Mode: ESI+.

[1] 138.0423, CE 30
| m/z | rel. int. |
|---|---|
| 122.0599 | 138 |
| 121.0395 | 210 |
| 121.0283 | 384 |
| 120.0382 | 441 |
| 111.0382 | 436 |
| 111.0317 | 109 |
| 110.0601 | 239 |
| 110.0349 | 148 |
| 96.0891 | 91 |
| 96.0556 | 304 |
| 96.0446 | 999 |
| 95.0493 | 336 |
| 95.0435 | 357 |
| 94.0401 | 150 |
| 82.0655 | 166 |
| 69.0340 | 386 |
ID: Low-mass fragments fit 110.0349 C4H4N3O+, 96.0446 C5H6NO+, 94.0401 C4H4N3+, 69.0340 C4H5O+. The spectrum may be mixed. Observed at 194 s.

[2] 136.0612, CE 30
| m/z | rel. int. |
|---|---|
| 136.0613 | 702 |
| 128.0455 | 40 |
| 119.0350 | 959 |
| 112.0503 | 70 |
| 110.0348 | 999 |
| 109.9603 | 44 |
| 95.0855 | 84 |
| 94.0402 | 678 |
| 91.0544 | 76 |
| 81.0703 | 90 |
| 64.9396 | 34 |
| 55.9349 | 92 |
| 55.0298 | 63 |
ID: The ion is C5H6N5+. Class: Imidazopyrimidines. A better scan would help confirm this. The spectrum may be mixed. Observed at 194 s.
Peak assignments: 136.0613 C5H6N5+ (precursor) | 119.0350 C5H3N4+ | 94.0402 C4H4N3+ | 55.0298 C2H3N2+

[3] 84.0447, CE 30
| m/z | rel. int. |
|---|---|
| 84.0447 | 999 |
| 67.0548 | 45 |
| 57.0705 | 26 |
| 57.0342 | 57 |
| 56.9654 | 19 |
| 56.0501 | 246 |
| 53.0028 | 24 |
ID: Likely formula C4H5NO ([M+H]+, ion C4H6NO+). The spectrum may be mixed. Observed at 194 s.
Peak assignments: 84.0447 C4H6NO+ (precursor) | 57.0342 C3H5O+ | 56.0501 C3H6N+ | 53.0028 C3HO+

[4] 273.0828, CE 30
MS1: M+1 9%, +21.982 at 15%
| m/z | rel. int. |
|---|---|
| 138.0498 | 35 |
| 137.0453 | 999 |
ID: Ion formula probably C10H9N8O2+. Observed at 194 s.
Peak assignments: 137.0453 C5H5N4O+

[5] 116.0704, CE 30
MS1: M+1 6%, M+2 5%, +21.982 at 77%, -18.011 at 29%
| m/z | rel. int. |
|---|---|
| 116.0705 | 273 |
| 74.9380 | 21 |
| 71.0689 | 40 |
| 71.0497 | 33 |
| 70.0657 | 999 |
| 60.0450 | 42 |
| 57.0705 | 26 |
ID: [M+H]+ of C5H9NO2, probably Proline, O=C(O)C1CCCN1. Class: Carboxylic acids and derivatives. Observed at 195 s.
Peak assignments: 116.0705 C5H10NO2+ (precursor) | 70.0657 C4H8N+ pyrrolinium (proline/pyrrolidine immonium) | 60.0450 C2H6NO+
Chance of each structure for C5H9NO2 [M+H]+: Proline, O=C(O)C1CCCN1: 0.90 | not listed: 0.10

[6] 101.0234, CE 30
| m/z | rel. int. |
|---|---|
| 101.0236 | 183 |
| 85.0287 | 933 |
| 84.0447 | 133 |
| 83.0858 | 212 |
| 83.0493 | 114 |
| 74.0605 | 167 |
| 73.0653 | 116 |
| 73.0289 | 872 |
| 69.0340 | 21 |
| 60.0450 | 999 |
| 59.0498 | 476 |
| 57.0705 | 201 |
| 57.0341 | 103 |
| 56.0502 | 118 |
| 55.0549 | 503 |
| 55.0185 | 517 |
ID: Precursor loses CO to 73.0289, CH2O2 to 55.0185. Low-mass fragments fit 85.0287 C4H5O2+, 73.0289 C3H5O2+. The spectrum may be mixed. Observed at 195 s.

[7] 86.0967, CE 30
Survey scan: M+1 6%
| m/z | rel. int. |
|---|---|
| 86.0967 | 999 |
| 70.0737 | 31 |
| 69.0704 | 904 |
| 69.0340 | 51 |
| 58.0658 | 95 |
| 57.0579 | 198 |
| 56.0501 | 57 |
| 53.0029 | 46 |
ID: Precursor loses NH3 to 69.0704, C2H4 to 58.0658. Low-mass fragments fit 69.0704 C5H9+. Observed at 195 s.

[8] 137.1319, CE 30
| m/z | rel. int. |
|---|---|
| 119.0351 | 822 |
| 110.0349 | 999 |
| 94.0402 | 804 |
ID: Ion formula probably C10H17+. The call may need more than this one scan. The spectrum may be mixed. Observed at 196 s.

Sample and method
Source: Homo sapiens
Sample metadata: material: colorectal cancer cells; time: 72 h pyruvate deprivation; treatment: nicotinamide 10 mM for 6 h, then pyruvate deprivation; strain: RKO; method: positive mode, HSS T3 reversed phase; chromatography: Reversed phase; ACQUITY UPLC HSS T3 (100 x 2.1mm,1.8um)
Data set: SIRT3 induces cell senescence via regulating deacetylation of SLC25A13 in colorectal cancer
